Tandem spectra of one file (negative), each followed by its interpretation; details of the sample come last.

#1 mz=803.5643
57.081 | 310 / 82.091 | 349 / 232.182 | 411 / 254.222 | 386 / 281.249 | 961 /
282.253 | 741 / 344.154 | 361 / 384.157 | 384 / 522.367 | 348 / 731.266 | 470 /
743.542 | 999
Composition C43H81NO10P-; not identified further. What was isolated is the M+1 isotope of that ion. Eluted at 383 s. Collision energy 40.

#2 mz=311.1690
79.956 | 16 / 119.049 | 16 / 170.003 | 12 / 183.011 | 549 C8H7O3S- / 184.019 | 24 /
197.027 | 60 C9H9O3S- / 216.010 | 19 / 271.001 | 12 / 311.169 | 999 C17H27O3S- (precursor)
Best ion formula, uncertain: C17H27O3S-. The call may need more than this one scan. Eluted at 267 s. Collision energy 40.
Ranked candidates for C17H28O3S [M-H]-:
0.09 4-undecan-3-ylbenzenesulfonic acid, CCCCCCCCC(CC)c1ccc(S(=O)(=O)O)cc1
0.08 4-undecan-6-ylbenzenesulfonic acid, CCCCCC(CCCCC)c1ccc(S(=O)(=O)O)cc1
0.05 C11-LAS, CCCCCCC(CCCC)c1ccc(S(=O)(=O)O)cc1
0.05 4-undecan-2-ylbenzenesulfonic acid, CCCCCCCCCC(C)c1ccc(S(=O)(=O)O)cc1
0.73 not listed

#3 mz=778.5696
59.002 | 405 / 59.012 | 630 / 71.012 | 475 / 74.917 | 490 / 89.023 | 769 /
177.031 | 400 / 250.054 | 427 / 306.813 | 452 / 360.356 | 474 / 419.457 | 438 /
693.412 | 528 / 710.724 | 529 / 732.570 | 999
Best ion formula, uncertain: C41H80NO12-. A better scan would help confirm this. Much of the strong signal is not assigned to this ion. Eluted at 327 s. Collision energy 40.

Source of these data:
Organism or sample type: Mus musculus
Mass spectrometer: Thermo Q Exactive Plus Orbitrap
Study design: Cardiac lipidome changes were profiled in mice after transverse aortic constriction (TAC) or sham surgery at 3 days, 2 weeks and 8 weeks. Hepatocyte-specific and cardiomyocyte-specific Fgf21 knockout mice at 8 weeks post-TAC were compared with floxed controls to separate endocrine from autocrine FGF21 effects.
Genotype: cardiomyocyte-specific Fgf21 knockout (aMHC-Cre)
Treatment: transverse aortic constriction
Method: negative ion mode, reversed phase C18
Material: heart
Time: 8 weeks post-surgery
Data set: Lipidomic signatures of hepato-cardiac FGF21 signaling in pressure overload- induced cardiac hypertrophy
